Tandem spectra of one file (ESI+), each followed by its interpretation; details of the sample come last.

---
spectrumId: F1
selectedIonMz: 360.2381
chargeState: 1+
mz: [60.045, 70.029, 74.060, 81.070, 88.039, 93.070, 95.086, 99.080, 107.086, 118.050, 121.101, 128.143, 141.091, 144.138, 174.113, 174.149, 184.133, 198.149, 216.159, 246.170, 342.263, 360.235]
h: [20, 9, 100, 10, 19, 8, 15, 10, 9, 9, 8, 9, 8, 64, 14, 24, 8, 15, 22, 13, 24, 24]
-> Ion formula probably C18H34NO6+. Confidence 0.71. Retention 3.7 min.
Peak formulas, by exact mass: 60.045 C2H6NO+; 70.029 C3H4NO+; 74.060 C3H8NO+; 81.070 C6H9+; 88.039 C3H6NO2+; 93.070 C7H9+; 95.086 C7H11+; 99.080 C6H11O+; 107.086 C8H11+; 118.050 C4H8NO3+; 128.143 C8H18N+; 141.091 C8H13O2+; 144.138 C8H18NO+; 174.113 C8H16NO3+ loss of C10H18O3; 174.149 C9H20NO2+ loss of C9H14O4; 184.133 C10H18NO2+ loss of C8H16O4; 198.149 C11H20NO2+ loss of C7H14O4; 216.159 C11H22NO3+ loss of C7H12O3; 246.170 C12H24NO4+ loss of C6H10O2; 360.235 C18H34NO6+ (precursor)

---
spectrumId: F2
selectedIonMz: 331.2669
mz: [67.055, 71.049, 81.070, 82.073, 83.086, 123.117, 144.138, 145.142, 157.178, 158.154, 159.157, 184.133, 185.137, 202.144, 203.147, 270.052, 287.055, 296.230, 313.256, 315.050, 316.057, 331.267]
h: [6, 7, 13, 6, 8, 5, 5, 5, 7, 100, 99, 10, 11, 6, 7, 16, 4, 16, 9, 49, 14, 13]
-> Losses from the precursor: H2O + NH3 to 296.230. Low-mass fragments fit 83.086 C6H11+, 81.070 C6H9+, 71.049 C4H7O+, 67.055 C5H7+. Retention 4.3 min.

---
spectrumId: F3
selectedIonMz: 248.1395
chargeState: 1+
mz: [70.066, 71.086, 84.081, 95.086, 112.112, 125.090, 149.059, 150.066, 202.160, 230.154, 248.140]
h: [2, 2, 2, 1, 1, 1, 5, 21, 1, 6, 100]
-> [M+H]+ of C13H17N3O2; best candidate, uncertain: 3,N4-4-Oxo-(2E)-nonenal-cytosine, CCCCCC(=O)Cc1cnc2cc[nH]c(=O)n12. Confidence 0.50. Retention 3.2 min.
Peak formulas, by exact mass: 70.066 C4H8N+ loss of C9H10N2O2; 71.086 C5H11+ loss of C8H7N3O2; 84.081 C5H10N+ loss of C8H8N2O2; 95.086 C7H11+ loss of C6H7N3O2; 112.112 C7H14N+ loss of C6H4N2O2; 150.066 C7H8N3O+ loss of C6H10O; 248.140 C13H18N3O2+ (precursor)
Candidates for C13H17N3O2 [M+H]+, with the chance of each: 3,N4-4-Oxo-(2E)-nonenal-cytosine, CCCCCC(=O)Cc1cnc2cc[nH]c(=O)n12 0.50; 2-ethyl-N-(2-oxo-1,3-dihydrobenzimidazol-5-yl)butanamide, CCC(CC)C(=O)Nc1ccc2[nH]c(=O)[nH]c2c1 0.09; N-(2-oxo-1,3-dihydrobenzimidazol-5-yl)hexanamide, CCCCCC(=O)Nc1ccc2[nH]c(=O)[nH]c2c1 0.07; not listed 0.34

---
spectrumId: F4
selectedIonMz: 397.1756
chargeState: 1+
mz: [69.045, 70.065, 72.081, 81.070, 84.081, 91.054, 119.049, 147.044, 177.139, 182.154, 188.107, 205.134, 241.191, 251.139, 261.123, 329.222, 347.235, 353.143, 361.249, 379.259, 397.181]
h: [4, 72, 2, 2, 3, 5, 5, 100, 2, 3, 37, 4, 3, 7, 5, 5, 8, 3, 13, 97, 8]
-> Ion C22H25N2O5+, likely [M+H]+ of C22H24N2O5; structure open. Confidence 0.71. Retention 3.9 min.
Peak formulas, by exact mass: 69.045 C3H5N2+; 70.065 C4H8N+; 91.054 C7H7+; 119.049 C8H7O+; 147.044 C9H7O2+; 188.107 C12H14NO+; 205.134 C12H17N2O+ loss of C10H8O4; 251.139 C13H19N2O3+ loss of C9H6O2; 261.123 C14H17N2O3+ loss of C8H8O2

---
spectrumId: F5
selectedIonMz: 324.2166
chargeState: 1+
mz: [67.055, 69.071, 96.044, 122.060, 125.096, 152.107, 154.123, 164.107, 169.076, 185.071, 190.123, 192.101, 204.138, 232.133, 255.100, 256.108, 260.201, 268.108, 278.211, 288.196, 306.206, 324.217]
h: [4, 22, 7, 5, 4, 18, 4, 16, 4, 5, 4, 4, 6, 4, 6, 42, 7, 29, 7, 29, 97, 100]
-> Ion C18H30NO4+, likely [M+H]+ of C18H29NO4; structure open. Confidence 0.70. Retention 4.3 min.
Peak formulas, by exact mass: 96.044 C5H6NO+; 122.060 C7H8NO+; 125.096 C8H13O+ loss of C10H17NO3; 152.107 C9H14NO+ loss of C9H16O3; 154.123 C9H16NO+ loss of C9H14O3; 164.107 C10H14NO+ loss of C8H16O3; 190.123 C12H16NO+ loss of C6H14O3; 204.138 C13H18NO+ loss of C5H12O3; 260.201 C17H26NO+ loss of CH2O2 + H2O; 278.211 C17H28NO2+ loss of CH2O2; 288.196 C18H26NO2+ loss of 2 H2O; 306.206 C18H28NO3+ loss of H2O; 324.217 C18H30NO4+ (precursor)

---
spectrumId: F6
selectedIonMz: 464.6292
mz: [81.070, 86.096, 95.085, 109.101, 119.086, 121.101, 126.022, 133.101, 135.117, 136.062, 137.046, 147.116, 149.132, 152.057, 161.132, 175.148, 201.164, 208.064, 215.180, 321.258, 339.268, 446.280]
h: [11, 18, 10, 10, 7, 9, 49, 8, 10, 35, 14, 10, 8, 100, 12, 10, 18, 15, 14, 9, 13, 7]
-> Low-mass fragments fit 161.132 C12H17+, 149.132 C11H17+, 147.116 C11H15+, 137.046 C5H5N4O+, 136.062 C5H6N5+, 135.117 C10H15+, 119.086 C9H11+, 109.101 C8H13+, 95.085 C7H11+, 86.096 C5H12N+, 81.070 C6H9+. Retention 4.3 min.

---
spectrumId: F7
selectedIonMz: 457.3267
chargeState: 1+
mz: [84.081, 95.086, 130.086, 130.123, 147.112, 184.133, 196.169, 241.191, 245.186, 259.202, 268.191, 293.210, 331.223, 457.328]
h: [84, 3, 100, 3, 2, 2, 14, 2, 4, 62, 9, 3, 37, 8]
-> Ion C24H45N2O6+, likely [M+H]+ of C24H44N2O6; structure open. Likely class: Carboxylic acids and derivatives. Confidence 0.73. Retention 3.7 min.
Peak formulas, by exact mass: 84.081 C5H10N+; 130.086 C6H12NO2+; 196.169 C12H22NO+; 259.202 C13H27N2O3+ loss of C11H18O3; 268.191 C15H26NO3+ loss of C9H19NO3; 331.223 C16H31N2O5+ loss of C8H14O; 457.328 C24H45N2O6+ (precursor)
Candidates for C24H44N2O6 [M+H]+, with the chance of each: CCCCCCCCCCCC(=O)NCCCCC(NC(=O)CCCCC(=O)O)C(=O)O 0.32; not listed 0.68

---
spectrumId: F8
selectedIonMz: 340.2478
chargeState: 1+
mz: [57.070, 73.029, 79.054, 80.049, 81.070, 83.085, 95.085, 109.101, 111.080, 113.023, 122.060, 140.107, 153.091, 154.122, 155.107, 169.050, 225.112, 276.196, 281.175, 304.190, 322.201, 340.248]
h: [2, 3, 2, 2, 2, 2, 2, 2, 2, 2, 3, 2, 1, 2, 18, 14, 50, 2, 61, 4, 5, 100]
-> Ion formula probably C19H34NO4+. Confidence 0.84. Retention 4.2 min.
Peak formulas, by exact mass: 73.029 C3H5O2+; 111.080 C7H11O+; 122.060 C7H8NO+; 155.107 C9H15O2+ loss of C10H19NO2; 169.050 C8H9O4+ loss of C11H25N; 225.112 C12H17O4+ loss of C7H17N; 281.175 C16H25O4+ loss of C3H9N; 340.248 C19H34NO4+ (precursor)

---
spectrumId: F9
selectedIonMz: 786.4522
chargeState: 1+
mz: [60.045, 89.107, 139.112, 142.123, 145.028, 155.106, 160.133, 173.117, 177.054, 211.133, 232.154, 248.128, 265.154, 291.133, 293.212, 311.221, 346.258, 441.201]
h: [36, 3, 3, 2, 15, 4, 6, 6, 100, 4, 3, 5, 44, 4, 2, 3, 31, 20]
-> Low-mass fragments fit 173.117 C9H17O3+, 160.133 C8H18NO2+, 60.045 C2H6NO+. Retention 3.8 min.

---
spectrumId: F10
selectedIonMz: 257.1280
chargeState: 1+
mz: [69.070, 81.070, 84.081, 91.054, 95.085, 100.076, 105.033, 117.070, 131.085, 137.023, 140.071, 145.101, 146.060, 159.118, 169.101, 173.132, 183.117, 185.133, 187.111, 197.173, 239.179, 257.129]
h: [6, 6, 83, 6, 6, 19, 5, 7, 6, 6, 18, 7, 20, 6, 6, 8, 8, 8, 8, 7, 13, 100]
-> Ion formula probably C15H17N2O2+. This scan alone may not settle the call. Confidence 0.55. Retention 3.5 min.
Peak formulas, by exact mass: 69.070 C5H9+ loss of C10H8N2O2; 81.070 C6H9+ loss of C9H8N2O2; 84.081 C5H10N+ loss of C10H7NO2; 91.054 C7H7+ loss of C8H10N2O2; 95.085 C7H11+ loss of C8H6N2O2; 100.076 C5H10NO+ loss of C10H7NO; 105.033 C7H5O+ loss of C8H12N2O; 117.070 C9H9+ loss of C6H8N2O2; 131.085 C10H11+ loss of C5H6N2O2; 140.071 C7H10NO2+ loss of C8H7N; 145.101 C11H13+ loss of C4H4N2O2; 146.060 C9H8NO+ loss of C6H9NO; 159.118 C12H15+ loss of C3H2N2O2; 169.101 C13H13+ loss of C2H4N2O2; 173.132 C13H17+ loss of C2N2O2; 183.117 C14H15+ loss of CH2N2O2; 185.133 C14H17+ loss of CN2O2; 187.111 C13H15O+ loss of C2H2N2O; 257.129 C15H17N2O2+ (precursor)

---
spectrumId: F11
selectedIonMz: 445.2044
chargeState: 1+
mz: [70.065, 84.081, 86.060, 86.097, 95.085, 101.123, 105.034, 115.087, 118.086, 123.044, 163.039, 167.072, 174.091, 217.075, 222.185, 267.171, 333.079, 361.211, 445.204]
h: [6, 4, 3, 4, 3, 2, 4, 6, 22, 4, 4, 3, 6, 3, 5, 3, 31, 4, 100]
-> Low-mass fragments fit 123.044 C7H7O2+, 118.086 C5H12NO2+, 115.087 C5H11N2O+, 95.085 C7H11+, 86.097 C5H12N+, 86.060 C4H8NO+, 84.081 C5H10N+, 70.065 C4H8N+. Retention 3.5 min.

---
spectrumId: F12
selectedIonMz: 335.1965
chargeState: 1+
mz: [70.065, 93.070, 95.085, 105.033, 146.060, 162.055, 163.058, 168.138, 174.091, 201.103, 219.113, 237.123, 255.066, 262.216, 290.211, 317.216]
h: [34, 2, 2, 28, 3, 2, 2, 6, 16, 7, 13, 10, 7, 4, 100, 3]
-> Ion formula probably C18H27N2O4+. Retention 4.1 min.

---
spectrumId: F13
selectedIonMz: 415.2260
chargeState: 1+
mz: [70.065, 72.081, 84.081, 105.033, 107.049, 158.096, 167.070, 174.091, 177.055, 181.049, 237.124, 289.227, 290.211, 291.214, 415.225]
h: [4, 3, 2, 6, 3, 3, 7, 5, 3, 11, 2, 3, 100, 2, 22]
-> Ion formula probably C20H35N2O5S+. Confidence 0.57. Retention 3.5 min.
Peak formulas, by exact mass: 105.033 C7H5O+; 167.070 C9H11O3+; 174.091 C11H12NO+; 181.049 C9H9O4+; 290.211 C18H28NO2+ loss of C2H7NO3S; 415.225 C20H35N2O5S+ (precursor)

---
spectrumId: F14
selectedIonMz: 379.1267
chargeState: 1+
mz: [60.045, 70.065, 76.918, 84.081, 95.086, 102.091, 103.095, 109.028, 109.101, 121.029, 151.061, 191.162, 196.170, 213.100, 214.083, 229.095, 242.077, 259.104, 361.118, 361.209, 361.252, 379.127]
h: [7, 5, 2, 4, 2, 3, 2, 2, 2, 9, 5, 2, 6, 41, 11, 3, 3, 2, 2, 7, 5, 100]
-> Ion formula probably C19H20N2NaO5+. Confidence 0.53. Retention 3.3 min.
Peak formulas, by exact mass: 60.045 C2H6NO+; 70.065 C4H8N+; 84.081 C5H10N+; 95.086 C7H11+; 102.091 C5H12NO+; 109.028 C6H5O2+; 109.101 C8H13+; 121.029 C7H5O2+; 213.100 C11H14N2NaO+ loss of C8H6O4; 214.083 C11H13NNaO2+ loss of C8H7NO3; 229.095 C11H14N2NaO2+ loss of C8H6O3; 379.127 C19H20N2NaO5+ (precursor)

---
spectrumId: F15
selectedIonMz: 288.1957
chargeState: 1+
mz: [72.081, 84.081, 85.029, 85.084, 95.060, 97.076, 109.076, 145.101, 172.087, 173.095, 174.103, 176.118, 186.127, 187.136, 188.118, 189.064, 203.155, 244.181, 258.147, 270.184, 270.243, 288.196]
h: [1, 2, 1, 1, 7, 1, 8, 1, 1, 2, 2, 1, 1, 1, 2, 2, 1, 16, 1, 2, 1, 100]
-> Ion formula C18H26NO2+; adduct and structure open. This scan alone may not settle the call. Retention 3.6 min.

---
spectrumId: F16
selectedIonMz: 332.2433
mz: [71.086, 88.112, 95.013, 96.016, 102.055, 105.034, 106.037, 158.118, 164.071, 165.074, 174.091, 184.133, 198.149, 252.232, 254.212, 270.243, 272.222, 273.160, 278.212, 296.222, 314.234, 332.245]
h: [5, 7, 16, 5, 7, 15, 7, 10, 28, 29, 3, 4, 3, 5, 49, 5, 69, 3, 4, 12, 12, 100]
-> Losses from the precursor: 2 H2O to 296.222, C2H4O2 to 272.222. Low-mass fragments fit 158.118 C8H16NO2+, 102.055 C4H8NO2+, 95.013 C5H3O2+, 88.112 C5H14N+, 71.086 C5H11+. Retention 3.3 min.

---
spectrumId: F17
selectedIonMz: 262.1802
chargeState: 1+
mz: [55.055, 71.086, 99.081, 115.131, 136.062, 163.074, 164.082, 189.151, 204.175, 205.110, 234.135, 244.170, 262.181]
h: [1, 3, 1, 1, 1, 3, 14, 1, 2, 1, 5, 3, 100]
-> Ion formula probably C16H24NO2+. Retention 3.3 min.

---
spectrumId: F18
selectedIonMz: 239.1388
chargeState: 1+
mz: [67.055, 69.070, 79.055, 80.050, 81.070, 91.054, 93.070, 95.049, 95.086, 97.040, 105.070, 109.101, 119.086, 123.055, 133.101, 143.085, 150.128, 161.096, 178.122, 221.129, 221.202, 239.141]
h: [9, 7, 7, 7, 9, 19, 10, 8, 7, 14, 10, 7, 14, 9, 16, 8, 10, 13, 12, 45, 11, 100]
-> Losses from the precursor: H2O to 221.129. Ranked ion formulas (unconfirmed): C12H19N2O3+, score 0.95. The first would be C12H18N2O3 as [M+H]+. Assuming C12H19N2O3+: fragment formulas: 221.129 C12H17N2O2+, 178.122 C11H16NO+, 161.096 C11H13O+, 150.128 C10H16N+, 143.085 C11H11+, 123.055 C6H7N2O+, 119.086 C9H11+, 109.101 C8H13+, 105.070 C8H9+, 97.040 C4H5N2O+, 95.086 C7H11+, 95.049 C6H7O+, 93.070 C7H9+, 91.054 C7H7+, 81.070 C6H9+, 80.050 C5H6N+, 79.055 C6H7+, 69.070 C5H9+, 67.055 C5H7+. Retention 3.2 min.

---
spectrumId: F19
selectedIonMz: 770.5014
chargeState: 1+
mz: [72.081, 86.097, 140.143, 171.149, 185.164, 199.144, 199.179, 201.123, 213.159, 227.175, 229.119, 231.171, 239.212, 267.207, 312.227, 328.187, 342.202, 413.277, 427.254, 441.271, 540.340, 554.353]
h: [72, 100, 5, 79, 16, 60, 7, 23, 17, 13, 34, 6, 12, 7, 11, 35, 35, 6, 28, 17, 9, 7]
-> Low-mass fragments fit 171.149 C9H19N2O+, 140.143 C9H18N+, 86.097 C5H12N+, 72.081 C4H10N+. Retention 4.1 min.

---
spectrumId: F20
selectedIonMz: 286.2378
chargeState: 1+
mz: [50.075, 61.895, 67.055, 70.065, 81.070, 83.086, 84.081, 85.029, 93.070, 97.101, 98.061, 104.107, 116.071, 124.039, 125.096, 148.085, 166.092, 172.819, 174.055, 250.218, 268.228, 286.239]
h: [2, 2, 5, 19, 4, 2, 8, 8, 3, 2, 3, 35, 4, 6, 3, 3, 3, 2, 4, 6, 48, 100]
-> Losses from the precursor: H2O to 268.228, 2 H2O to 250.218. Low-mass fragments fit 125.096 C8H13O+, 116.071 C5H10NO2+, 104.107 C5H14NO+, 97.101 C7H13+, 85.029 C4H5O2+, 84.081 C5H10N+, 81.070 C6H9+, 70.065 C4H8N+, 67.055 C5H7+. Retention 3.5 min.

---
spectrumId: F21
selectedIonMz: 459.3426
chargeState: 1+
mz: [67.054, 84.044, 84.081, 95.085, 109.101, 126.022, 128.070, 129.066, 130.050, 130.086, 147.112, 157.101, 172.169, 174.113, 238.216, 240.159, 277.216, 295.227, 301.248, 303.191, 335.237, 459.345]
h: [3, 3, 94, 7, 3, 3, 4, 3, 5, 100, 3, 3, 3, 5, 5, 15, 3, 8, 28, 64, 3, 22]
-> Ion C24H47N2O6+, likely [M+H]+ of C24H46N2O6; structure open. Confidence 0.76. Retention 4.1 min.
Peak formulas, by exact mass: 84.081 C5H10N+; 95.085 C7H11+; 128.070 C6H10NO2+; 130.050 C5H8NO3+; 130.086 C6H12NO2+; 174.113 C8H16NO3+; 238.216 C15H28NO+; 240.159 C13H22NO3+; 295.227 C18H31O3+ loss of C6H16N2O3; 301.248 C16H33N2O3+ loss of C8H14O3; 303.191 C14H27N2O5+ loss of C10H20O; 459.345 C24H47N2O6+ (precursor)

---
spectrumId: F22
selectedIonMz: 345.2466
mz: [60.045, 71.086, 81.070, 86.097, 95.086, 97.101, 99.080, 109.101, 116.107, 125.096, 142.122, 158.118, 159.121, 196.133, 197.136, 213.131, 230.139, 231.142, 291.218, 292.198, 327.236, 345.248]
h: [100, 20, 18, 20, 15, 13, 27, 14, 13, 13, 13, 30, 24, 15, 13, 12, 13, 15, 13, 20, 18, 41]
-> Losses from the precursor: H2O to 327.236. Low-mass fragments fit 142.122 C8H16NO+, 125.096 C8H13O+, 116.107 C6H14NO+, 109.101 C8H13+, 99.080 C6H11O+, 97.101 C7H13+, 95.086 C7H11+, 86.097 C5H12N+, 81.070 C6H9+, 71.086 C5H11+, 60.045 C2H6NO+. Retention 3.7 min.

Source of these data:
Source given for the study: environmental samples
MS platform: Q Exactive
This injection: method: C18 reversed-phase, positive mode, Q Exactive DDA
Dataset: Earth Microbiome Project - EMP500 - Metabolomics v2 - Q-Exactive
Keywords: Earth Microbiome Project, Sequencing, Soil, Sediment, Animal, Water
